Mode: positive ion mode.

{"Title": "F1", "ParentMz": 490.1704, "moz": [105.0323, 224.1059, 225.1088, 242.1164, 243.1189, 490.1710], "I": [18, 100, 15, 68, 10, 4], "annotation": ["C7H5O+", "C15H14NO+", "", "C15H16NO2+", "", "C24H28NO10+ precursor"]}
Assignment: Ion formula probably C24H28NO10+. It comes off at 3.0 min.

{"Title": "F2", "ParentMz": 429.2263, "moz": [145.0633, 159.0807, 159.1166, 223.1147, 263.1413, 295.2077, 305.1887, 323.2034, 375.1902, 383.2195, 393.1998, 411.2178, 412.2217, 429.2253], "I": [16, 14, 11, 10, 22, 14, 37, 21, 11, 11, 18, 74, 15, 100], "annotation": ["C10H9O+", "C11H11O+", "C12H15+", "C9H19O6+", "C19H19O+", "", "C22H25O+", "", "C25H27O3+ loss of 3 H2O", "C24H31O4+ loss of CH2O2", "C25H29O4+ loss of 2 H2O", "", "", "C25H33O6+ precursor"]}
Assignment: Ion formula probably C25H33O6+. A better scan would help confirm this. It comes off at 3.0 min.

{"Title": "F3", "ParentMz": 490.1700, "moz": [105.0326, 161.0950, 165.0895, 207.1002, 224.1059, 225.1096, 229.1531, 242.1170, 243.1203, 387.1644, 490.1720], "I": [21, 4, 6, 7, 100, 20, 3, 72, 11, 3, 3], "annotation": ["C7H5O+", "C11H13O+", "C10H13O2+", "C12H15O3+", "C15H14NO+", "", "", "C15H16NO2+", "", "", "C24H28NO10+ precursor"]}
Assignment: Ion C24H28NO10+, likely [M+H]+ of C24H27NO10; structure open. It comes off at 3.0 min.
Candidates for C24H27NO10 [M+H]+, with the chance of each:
O=C(O)CC(=O)OCC1OC(OC(CNC(=O)c2ccccc2)c2ccccc2)C(O)C(O)C1O (in silico): 19%
other: 81%

{"Title": "F4", "ParentMz": 229.0847, "moz": [105.0673, 115.0542, 126.8467, 131.0458, 131.0914, 149.0656, 159.0420, 175.0379, 189.0542, 193.1225, 201.0569, 213.0517, 214.0501, 229.0858], "I": [6, 5, 5, 9, 7, 6, 8, 24, 17, 10, 7, 23, 9, 100], "annotation": ["", "C9H7+", "", "", "", "", "C10H7O2+ loss of C4H6O", "C10H7O3+ loss of C4H6", "C11H9O3+ loss of C3H4", "", "", "C13H9O3+ loss of CH4", "", "C14H13O3+ precursor"]}
Assignment: The ion is C14H13O3+. Class: Coumarins and derivatives. It comes off at 3.0 min.
Candidates, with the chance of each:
Marmesin, CC(C)(O)C1Cc2cc3ccc(=O)oc3cc2O1 as [M+H-H2O]+: 30%
2,2-dimethylpyrano[3,2-h]chromen-9-one, CC1(C)C=Cc2ccc3ccc(=O)oc3c2O1 as [M+H]+: 12%
Seselin, CC1(C)C=Cc2c(ccc3ccc(=O)oc23)O1 as [M+H]+: 12%
other: 46%

{"Title": "F5", "ParentMz": 513.2091, "moz": [109.0256, 131.0855, 199.0701, 201.1644, 203.1791, 245.0801, 246.0883, 287.1012, 399.1861, 471.1259, 493.1470, 495.2059, 510.2462, 513.2104], "I": [12, 12, 11, 22, 17, 100, 15, 11, 17, 20, 20, 22, 12, 96], "annotation": ["C4H6NaO2+", "C10H11+", "C11H12NaO2+", "", "C15H23+", "C14H13O4+", "", "C18H16NaO2+", "", "", "", "", "", "C26H34NaO9+ precursor"]}
Assignment: Ion formula probably C26H34NaO9+. A better scan would help confirm this. It comes off at 3.1 min.

{"Title": "F6", "ParentMz": 513.2095, "moz": [115.0396, 133.0487, 145.0999, 201.1630, 202.1676, 203.1779, 219.1719, 245.0799, 399.1783, 417.1855, 469.2185, 495.1979, 511.2375, 513.2092], "I": [5, 12, 9, 43, 6, 15, 5, 8, 7, 3, 11, 6, 3, 100], "annotation": ["", "C5H9O4+", "C11H13+", "C15H21+", "", "C15H23+", "", "C14H13O4+", "", "", "C25H34NaO7+ loss of CO2", "C26H32NaO8+ loss of H2O", "", "C26H34NaO9+ precursor"]}
Assignment: Ion C26H34NaO9+, likely [M+Na]+ of C26H34O9; structure open. It comes off at 3.0 min.

{"Title": "F7", "ParentMz": 512.1520, "moz": [133.0481, 159.1172, 201.1615, 203.1785, 214.0962, 224.1050, 245.0791, 264.0941, 265.1034, 426.1518, 427.1599, 468.1618, 469.1662, 512.1514], "I": [6, 5, 6, 6, 3, 8, 6, 4, 4, 9, 15, 24, 6, 100], "annotation": ["C5H9O4+", "", "", "C15H23+", "", "", "C14H13O4+", "", "", "", "", "C23H27NNaO8+ loss of CO2", "", "C24H27NNaO10+ precursor"]}
Assignment: Ion formula probably C24H27NNaO10+. A better scan would help confirm this. It comes off at 3.0 min.

{"Title": "F8", "ParentMz": 231.0644, "moz": [131.0512, 133.0647, 155.0842, 157.0653, 176.0445, 186.1053, 189.0216, 189.0547, 190.0599, 196.1108, 200.0745, 202.1010, 217.0836, 231.0632], "I": [5, 6, 5, 7, 8, 12, 8, 86, 15, 5, 5, 5, 5, 100], "annotation": ["", "C9H9O+ loss of C4H2O3", "", "", "", "", "", "C11H9O3+ loss of C2H2O", "", "", "", "", "", "C13H11O4+ precursor"]}
Assignment: Ion formula probably C13H11O4+. It comes off at 3.0 min.

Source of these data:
Organism: Citrus sinensis
MS platform: maXis 4G
Preparation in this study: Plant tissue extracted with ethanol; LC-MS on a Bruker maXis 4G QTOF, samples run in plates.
Genotype: rootstock: Swingle
Strain: Valencia
Hlb disease rating: 5
Material: Leaf
Study: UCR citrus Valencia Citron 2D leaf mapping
